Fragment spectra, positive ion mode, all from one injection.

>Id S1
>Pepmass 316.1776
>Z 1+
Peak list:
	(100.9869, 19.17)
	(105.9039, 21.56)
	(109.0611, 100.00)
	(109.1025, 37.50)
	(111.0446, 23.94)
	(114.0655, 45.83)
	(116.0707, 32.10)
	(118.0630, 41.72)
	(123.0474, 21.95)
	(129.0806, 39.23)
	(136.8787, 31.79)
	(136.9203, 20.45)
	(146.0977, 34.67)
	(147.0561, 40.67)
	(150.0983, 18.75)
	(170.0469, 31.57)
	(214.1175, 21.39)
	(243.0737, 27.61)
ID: Small ions: 116.0707 C5H10NO2+, 114.0655 C4H8N3O+, 111.0446 C6H7O2+. It comes off at 2.2 min.

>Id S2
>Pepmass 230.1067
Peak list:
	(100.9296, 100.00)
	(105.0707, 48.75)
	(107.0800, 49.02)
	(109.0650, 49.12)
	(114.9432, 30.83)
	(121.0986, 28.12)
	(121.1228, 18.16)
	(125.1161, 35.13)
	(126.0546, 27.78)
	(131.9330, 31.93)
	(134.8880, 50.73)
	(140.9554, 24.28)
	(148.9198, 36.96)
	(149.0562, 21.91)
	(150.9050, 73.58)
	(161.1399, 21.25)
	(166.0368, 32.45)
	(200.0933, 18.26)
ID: Small ions: 109.0650 C7H9O+, 105.0707 C8H9+. It comes off at 2.3 min.

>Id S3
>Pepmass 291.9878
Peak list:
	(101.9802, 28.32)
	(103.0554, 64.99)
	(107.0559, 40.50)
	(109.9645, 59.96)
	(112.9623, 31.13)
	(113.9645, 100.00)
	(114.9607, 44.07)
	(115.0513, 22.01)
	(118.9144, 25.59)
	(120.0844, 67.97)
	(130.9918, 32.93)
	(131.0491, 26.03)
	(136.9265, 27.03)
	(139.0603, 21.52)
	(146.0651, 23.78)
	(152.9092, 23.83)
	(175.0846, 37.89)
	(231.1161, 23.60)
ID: No confident match or formula. It comes off at 2.3 min.

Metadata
Listed for the study as a whole: rat, mouse
MS platform: 6530 QTOF/MS
Preparation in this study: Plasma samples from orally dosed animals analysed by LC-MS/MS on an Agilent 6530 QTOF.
Sample metadata: material: plasma
Study: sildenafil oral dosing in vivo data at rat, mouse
Keywords: sildenafil, in vivo, oral dosing, rat, mouse
